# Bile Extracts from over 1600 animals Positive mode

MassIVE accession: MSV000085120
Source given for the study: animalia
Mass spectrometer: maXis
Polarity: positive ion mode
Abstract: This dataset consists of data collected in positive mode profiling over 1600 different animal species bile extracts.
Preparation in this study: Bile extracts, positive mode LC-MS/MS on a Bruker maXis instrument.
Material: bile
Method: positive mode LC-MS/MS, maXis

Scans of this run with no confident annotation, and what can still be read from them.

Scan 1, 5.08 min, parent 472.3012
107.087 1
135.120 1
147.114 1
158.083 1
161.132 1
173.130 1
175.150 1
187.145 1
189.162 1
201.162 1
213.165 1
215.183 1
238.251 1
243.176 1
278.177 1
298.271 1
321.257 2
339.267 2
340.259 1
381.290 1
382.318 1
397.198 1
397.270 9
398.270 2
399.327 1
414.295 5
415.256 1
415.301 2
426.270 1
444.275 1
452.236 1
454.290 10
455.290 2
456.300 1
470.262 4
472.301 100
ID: Fragments: 454.290 C26H41NNaO4+, 414.295 C24H41NNaO3+, 397.270 C24H38NaO3+, 340.259 C21H35NNaO+. [M+Na]+ of C26H43NO5; best candidate, uncertain: glycodeoxycholic acid, CC(CCC(=O)NCC(=O)O)C1CCC2C3CCC4CC(O)CCC4(C)C3CC(O)C12C. Likely class: Steroids and steroid derivatives.
Ranked candidates for C26H43NO5 [M+Na]+: glycodeoxycholic acid, CC(CCC(=O)NCC(=O)O)C1CCC2C3CCC4CC(O)CCC4(C)C3CC(O)C12C: 0.60; CC(CCC(=O)NCC(=O)O)C1CCC2C3C(O)CC4CCCCC4(C)C3CC(O)C12C (in silico): 0.03; other: 0.37

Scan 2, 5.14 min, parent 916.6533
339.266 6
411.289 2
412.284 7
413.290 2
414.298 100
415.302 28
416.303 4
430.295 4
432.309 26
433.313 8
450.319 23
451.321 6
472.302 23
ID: Ion formula probably C52H90N3O10+. This ion alone may not settle the call.

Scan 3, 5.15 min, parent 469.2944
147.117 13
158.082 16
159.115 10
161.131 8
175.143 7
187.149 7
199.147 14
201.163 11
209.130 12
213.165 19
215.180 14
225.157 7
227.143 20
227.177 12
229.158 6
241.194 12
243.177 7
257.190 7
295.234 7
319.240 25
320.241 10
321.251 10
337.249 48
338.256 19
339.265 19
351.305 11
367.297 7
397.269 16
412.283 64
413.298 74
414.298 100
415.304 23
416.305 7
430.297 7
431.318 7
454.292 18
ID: Ion formula probably C27H42NaO5+. This ion alone may not settle the call. Some main peaks are unassigned, so the spectrum may be mixed.

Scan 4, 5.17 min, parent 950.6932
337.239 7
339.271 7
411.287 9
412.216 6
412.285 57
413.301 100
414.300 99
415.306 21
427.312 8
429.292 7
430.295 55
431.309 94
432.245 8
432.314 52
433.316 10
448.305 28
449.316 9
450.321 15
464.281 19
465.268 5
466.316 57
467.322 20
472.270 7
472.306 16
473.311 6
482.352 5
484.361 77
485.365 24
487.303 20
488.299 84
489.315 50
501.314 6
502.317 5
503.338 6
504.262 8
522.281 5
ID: C54H96NO12+; most likely C27H46O6 as [2M+NH4]+. No structure assigned. Likely class: Steroids and steroid derivatives. This ion alone may not settle the call.

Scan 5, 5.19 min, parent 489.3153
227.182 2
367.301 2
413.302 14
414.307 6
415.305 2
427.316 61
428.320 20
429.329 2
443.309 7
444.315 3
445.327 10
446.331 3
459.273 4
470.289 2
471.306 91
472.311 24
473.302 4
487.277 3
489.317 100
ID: C27H46NaO6+; most likely C27H46O6 as [M+Na]+. No structure assigned. Likely class: Steroids and steroid derivatives.
Ranked candidates for C27H46O6 [M+Na]+: CC(CCC(O)C(C)C(=O)O)C1CCC2C3C(O)CC4CC(O)CCC4(C)C3CC(O)C12C: 0.07; CC(CCCC(C)(O)C(=O)O)C1CCC2C3C(O)CC4CC(O)CCC4(C)C3CC(O)C12C: 0.05; other: 0.88

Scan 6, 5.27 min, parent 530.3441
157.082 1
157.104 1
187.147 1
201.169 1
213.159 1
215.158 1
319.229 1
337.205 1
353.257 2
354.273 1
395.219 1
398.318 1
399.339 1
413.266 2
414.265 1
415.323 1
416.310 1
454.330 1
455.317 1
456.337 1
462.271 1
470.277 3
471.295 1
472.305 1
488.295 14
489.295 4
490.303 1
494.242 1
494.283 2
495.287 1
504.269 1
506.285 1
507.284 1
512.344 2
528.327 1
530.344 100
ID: Fragments: 488.295 C26H43NNaO6+, 416.310 C24H43NNaO3+, 319.229 C20H31O3+. Ion formula probably C29H49NNaO6+. Likely class: Steroids and steroid derivatives.

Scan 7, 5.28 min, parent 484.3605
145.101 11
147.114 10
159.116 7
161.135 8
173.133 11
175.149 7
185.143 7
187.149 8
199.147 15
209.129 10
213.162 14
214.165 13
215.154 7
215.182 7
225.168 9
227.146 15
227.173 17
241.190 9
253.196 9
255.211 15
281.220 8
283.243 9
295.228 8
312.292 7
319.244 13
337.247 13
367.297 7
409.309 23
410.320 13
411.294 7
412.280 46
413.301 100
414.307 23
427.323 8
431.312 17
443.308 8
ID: C27H50NO6+; most likely C27H46O6 as [M+NH4]+. No structure assigned. Likely class: Steroids and steroid derivatives.
Ranked candidates for C27H46O6 [M+NH4]+: COCCOC(=O)CCC(C)C1CCC2C3C(O)CC4CC(O)CCC4(C)C3CC(O)C12C: 0.23; CC(CCC(O)C(C)C(=O)O)C1CCC2C3C(O)CC4CC(O)CCC4(C)C3CC(O)C12C: 0.12; CC(CC(O)CC(C)C1CCC2C3C(O)CC4CC(O)CCC4(C)C3CC(O)C12C)C(=O)O: 0.05; other: 0.60

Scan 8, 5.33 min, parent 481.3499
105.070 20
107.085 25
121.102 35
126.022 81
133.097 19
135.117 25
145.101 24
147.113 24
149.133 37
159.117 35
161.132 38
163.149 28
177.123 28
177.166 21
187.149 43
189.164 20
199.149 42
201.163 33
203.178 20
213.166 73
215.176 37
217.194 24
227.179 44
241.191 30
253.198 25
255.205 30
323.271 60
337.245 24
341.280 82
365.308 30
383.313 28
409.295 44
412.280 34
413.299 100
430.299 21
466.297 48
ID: Composition C28H49O6+; not identified further. This ion alone may not settle the call.
